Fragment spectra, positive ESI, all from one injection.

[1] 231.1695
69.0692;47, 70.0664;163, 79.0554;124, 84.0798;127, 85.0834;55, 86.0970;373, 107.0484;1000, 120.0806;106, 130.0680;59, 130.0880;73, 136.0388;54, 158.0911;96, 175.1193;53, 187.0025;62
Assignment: Ion C11H23N2O3+, likely [M+H]+ of C11H22N2O3; structure open. Likely class: Carboxylic acids and derivatives. A better scan would help confirm this. Retention time: 61 s.
Peak assignments: 69.0692 C5H9+; 84.0798 C5H10N+; 86.0970 C5H12N+; 107.0484 C7H7O+

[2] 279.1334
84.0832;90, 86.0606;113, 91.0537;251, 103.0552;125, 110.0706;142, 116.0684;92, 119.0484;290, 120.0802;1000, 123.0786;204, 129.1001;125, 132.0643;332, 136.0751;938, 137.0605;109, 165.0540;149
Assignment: Tentatively tyrosyl-proline, NC(Cc1ccc(O)cc1)C(=O)N1CCCC1C(=O)O or a related isomer (C14H18N2O4, [M+H]+). Retention time: 61 s.
Peak assignments: 86.0606 C4H8NO+; 91.0537 C7H7+; 119.0484 C8H7O+; 132.0643 C5H10NO3+; 136.0751 C8H10NO+; 165.0540 C9H9O3+
Possible structures for C14H18N2O4 [M+H]+ (probability): tyrosyl-proline, NC(Cc1ccc(O)cc1)C(=O)N1CCCC1C(=O)O: 63%; NC(Cc1ccccc1)C(=O)N1CC(O)CC1C(=O)O: 4%; not listed: 33%

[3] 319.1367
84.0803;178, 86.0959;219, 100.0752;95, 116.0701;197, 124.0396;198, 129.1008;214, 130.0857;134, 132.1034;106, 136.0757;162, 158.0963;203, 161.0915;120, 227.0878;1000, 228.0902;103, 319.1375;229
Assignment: Low-mass fragments fit 161.0915 C6H13N2O3+, 136.0757 C8H10NO+, 130.0857 C6H12NO2+, 116.0701 C5H10NO2+, 100.0752 C5H10NO+, 86.0959 C5H12N+, 84.0803 C5H10N+. Often a marker: 136.0757 (tyrosine immonium), 86.0959 (leucine or isoleucine immonium), 84.0803 (lysine or pipecolate immonium); isomers are possible. No formula scored well. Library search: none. Retention time: 63 s.

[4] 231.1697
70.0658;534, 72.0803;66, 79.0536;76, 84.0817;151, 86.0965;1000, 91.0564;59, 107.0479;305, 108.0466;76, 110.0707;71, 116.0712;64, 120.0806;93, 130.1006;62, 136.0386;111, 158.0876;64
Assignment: Ion C11H23N2O3+, likely [M+H]+ of C11H22N2O3; structure open. Likely class: Carboxylic acids and derivatives. A better scan would help confirm this. Retention time: 68 s.
Peak assignments: 70.0658 C4H8N+; 72.0803 C4H10N+; 79.0536 C6H7+; 86.0965 C5H12N+; 107.0479 C7H7O+
Possible structures for C11H22N2O3 [M+H]+ (probability): H-Ile-Val-OH, CCC(C)C(N)C(=O)NC(C(=O)O)C(C)C: 11%; 2-[(2-amino-3-methylpentanoyl)amino]pentanoic acid, CCCC(NC(=O)C(N)C(C)CC)C(=O)O (in silico): 5%; Leucylvaline, CC(C)CC(N)C(=O)NC(C(=O)O)C(C)C: 3%; not listed: 81%

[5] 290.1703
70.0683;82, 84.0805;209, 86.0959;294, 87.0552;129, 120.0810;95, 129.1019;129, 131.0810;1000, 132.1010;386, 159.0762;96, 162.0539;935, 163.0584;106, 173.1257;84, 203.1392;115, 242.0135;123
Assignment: Ion C12H24N3O5+, likely [M+H]+ of C12H23N3O5; structure open. Retention time: 71 s.
Peak assignments: 84.0805 C5H10N+; 86.0959 C5H12N+; 87.0552 C3H7N2O+; 129.1019 C6H13N2O+; 131.0810 C5H11N2O2+; 132.1010 C6H14NO2+; 159.0762 C6H11N2O3+; 162.0539 C9H8NO2+; 203.1392 C9H19N2O3+ loss of C3H5NO2
Possible structures for C12H23N3O5 [M+H]+ (probability): Ser-Ala-Ile, CCC(C)C(NC(=O)C(C)NC(=O)C(N)CO)C(=O)O: 6%; Ser-Ala-Leu, CC(C)CC(NC(=O)C(C)NC(=O)C(N)CO)C(=O)O: 5%; not listed: 89%

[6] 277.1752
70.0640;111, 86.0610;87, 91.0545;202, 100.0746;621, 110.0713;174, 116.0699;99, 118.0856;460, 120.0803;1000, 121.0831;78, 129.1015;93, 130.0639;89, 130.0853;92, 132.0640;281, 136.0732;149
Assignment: Ion C12H25N2O5+, likely [M+H]+ of C12H24N2O5; structure open. Likely class: Carboxylic acids and derivatives. A better scan would help confirm this. Retention time: 76 s.
Peak assignments: 70.0640 C4H8N+; 91.0545 C7H7+; 100.0746 C5H10NO+; 116.0699 C5H10NO2+; 118.0856 C5H12NO2+; 129.1015 C6H13N2O+; 130.0639 C9H8N+; 130.0853 C6H12NO2+; 132.0640 C5H10NO3+

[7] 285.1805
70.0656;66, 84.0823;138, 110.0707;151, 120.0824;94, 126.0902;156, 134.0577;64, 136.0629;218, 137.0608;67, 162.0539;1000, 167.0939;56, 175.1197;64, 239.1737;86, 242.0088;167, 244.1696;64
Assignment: Best ion formula, uncertain: C14H25N2O4+. Another ion of the same compound would help confirm this. Much of the strong signal is not assigned to this ion. Retention time: 83 s.

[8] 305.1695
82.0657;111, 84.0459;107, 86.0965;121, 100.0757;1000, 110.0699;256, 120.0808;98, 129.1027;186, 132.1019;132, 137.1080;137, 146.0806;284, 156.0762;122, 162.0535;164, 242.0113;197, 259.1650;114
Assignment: Ion C13H25N2O6+, likely [M+H]+ of C13H24N2O6; structure open. A better scan would help confirm this. Retention time: 91 s.
Peak assignments: 82.0657 C5H8N+; 86.0965 C5H12N+; 100.0757 C5H10NO+; 129.1027 C6H13N2O+; 132.1019 C6H14NO2+; 146.0806 C6H12NO3+; 162.0535 C9H8NO2+; 259.1650 C12H23N2O4+ loss of CH2O2

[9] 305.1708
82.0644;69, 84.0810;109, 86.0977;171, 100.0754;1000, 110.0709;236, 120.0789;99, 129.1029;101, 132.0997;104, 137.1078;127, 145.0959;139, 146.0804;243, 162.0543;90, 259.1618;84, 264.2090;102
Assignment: Ion C13H25N2O6+, likely [M+H]+ of C13H24N2O6; structure open. A better scan would help confirm this. Retention time: 92 s.
Peak assignments: 82.0644 C5H8N+; 84.0810 C5H10N+; 100.0754 C5H10NO+; 145.0959 C6H13N2O2+; 146.0804 C6H12NO3+; 162.0543 C9H8NO2+

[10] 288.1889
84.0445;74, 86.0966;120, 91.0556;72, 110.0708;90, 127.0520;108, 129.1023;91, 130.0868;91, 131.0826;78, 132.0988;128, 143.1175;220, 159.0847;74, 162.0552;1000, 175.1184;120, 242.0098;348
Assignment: Low-mass fragments fit 86.0966 C5H12N+, 84.0445 C4H6NO+. No formula scored well. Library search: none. Retention time: 94 s.

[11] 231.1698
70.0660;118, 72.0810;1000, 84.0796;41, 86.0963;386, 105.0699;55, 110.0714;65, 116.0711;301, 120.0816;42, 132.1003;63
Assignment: Ion C11H23N2O3+, likely [M+H]+ of C11H22N2O3; structure open. Likely class: Carboxylic acids and derivatives. A better scan would help confirm this. Retention time: 100 s.
Peak assignments: 72.0810 C4H10N+; 84.0796 C5H10N+; 86.0963 C5H12N+; 105.0699 C8H9+; 116.0711 C5H10NO2+
Possible structures for C11H22N2O3 [M+H]+ (probability): Valylleucine, CC(C)CC(NC(=O)C(N)C(C)C)C(=O)O: 7%; ValylIsoleucine, CCC(C)C(NC(=O)C(N)C(C)C)C(=O)O: 4%; not listed: 89%

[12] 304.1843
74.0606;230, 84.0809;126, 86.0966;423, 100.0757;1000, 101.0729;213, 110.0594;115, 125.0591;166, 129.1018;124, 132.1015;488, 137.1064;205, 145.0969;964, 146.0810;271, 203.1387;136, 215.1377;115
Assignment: Low-mass fragments fit 137.1064 C8H13N2+, 132.1015 C6H14NO2+, 129.1018 C6H13N2O+, 125.0591 C7H9O2+, 110.0594 C6H8NO+, 100.0757 C5H10NO+, 86.0966 C5H12N+, 84.0809 C5H10N+. Often a marker: 86.0966 (leucine or isoleucine immonium); isomers are possible. No formula scored well. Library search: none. Retention time: 101 s.

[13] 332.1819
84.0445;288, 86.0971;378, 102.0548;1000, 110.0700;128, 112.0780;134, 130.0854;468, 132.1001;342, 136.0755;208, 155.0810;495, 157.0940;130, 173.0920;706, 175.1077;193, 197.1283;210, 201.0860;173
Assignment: Ion C14H26N3O6+, likely [M+H]+ of C14H25N3O6; structure open. Retention time: 101 s.
Peak assignments: 84.0445 C4H6NO+; 86.0971 C5H12N+; 102.0548 C4H8NO2+; 110.0700 C5H8N3+; 130.0854 C6H12NO2+; 136.0755 C8H10NO+; 155.0810 C7H11N2O2+; 173.0920 C7H13N2O3+; 175.1077 C7H15N2O3+; 197.1283 C10H17N2O2+; 201.0860 C8H13N2O4+

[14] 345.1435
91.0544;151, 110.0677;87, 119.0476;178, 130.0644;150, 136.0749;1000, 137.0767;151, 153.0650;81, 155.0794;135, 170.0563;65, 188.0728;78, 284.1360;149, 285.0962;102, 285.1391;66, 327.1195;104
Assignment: Tentatively Tyr-Tyr, NC(Cc1ccc(O)cc1)C(=O)NC(Cc1ccc(O)cc1)C(=O)O or a related isomer (C18H20N2O5, [M+H]+). Likely class: Carboxylic acids and derivatives. A better scan would help confirm this. Retention time: 103 s.
Peak assignments: 91.0544 C7H7+; 130.0644 C9H8N+; 136.0749 C8H10NO+; 153.0650 C7H9N2O2+
Possible structures for C18H20N2O5 [M+H]+ (probability): Tyr-Tyr, NC(Cc1ccc(O)cc1)C(=O)NC(Cc1ccc(O)cc1)C(=O)O: 68%; not listed: 32%

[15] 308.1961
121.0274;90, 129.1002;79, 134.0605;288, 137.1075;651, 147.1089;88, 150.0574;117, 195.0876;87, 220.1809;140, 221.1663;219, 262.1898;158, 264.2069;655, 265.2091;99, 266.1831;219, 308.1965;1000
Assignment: Ion C16H26N3O3+, likely [M+H]+ of C16H25N3O3; structure open. Likely class: Carboxylic acids and derivatives. A better scan would help confirm this. Retention time: 112 s.
Peak assignments: 121.0274 C7H5O2+; 134.0605 C8H8NO+; 137.1075 C8H13N2+; 195.0876 C10H13NO3+•; 220.1809 C13H22N3+ loss of C3H4O3; 262.1898 C15H24N3O+ loss of CH2O2; 264.2069 C15H26N3O+ loss of CO2; 308.1965 C16H26N3O3+ (precursor)
Possible structures for C16H25N3O3 [M+H]+ (probability): CC(=O)NC(CCCCNCCCc1cccnc1)C(=O)O (in silico): 12%; CC(=O)NC(CCCCN=c1cc(C)n(C)c(C)c1)C(=O)O (in silico): 3%; not listed: 85%

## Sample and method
Organism: Mus musculus
Instrument: maXis
Preparation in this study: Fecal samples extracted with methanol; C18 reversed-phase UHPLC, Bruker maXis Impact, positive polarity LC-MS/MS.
Extract: methanol
Method: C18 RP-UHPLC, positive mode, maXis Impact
Material: feces
Project: SEED Mouse Fecal
Tags: mouse, fecal, SEED
Accession: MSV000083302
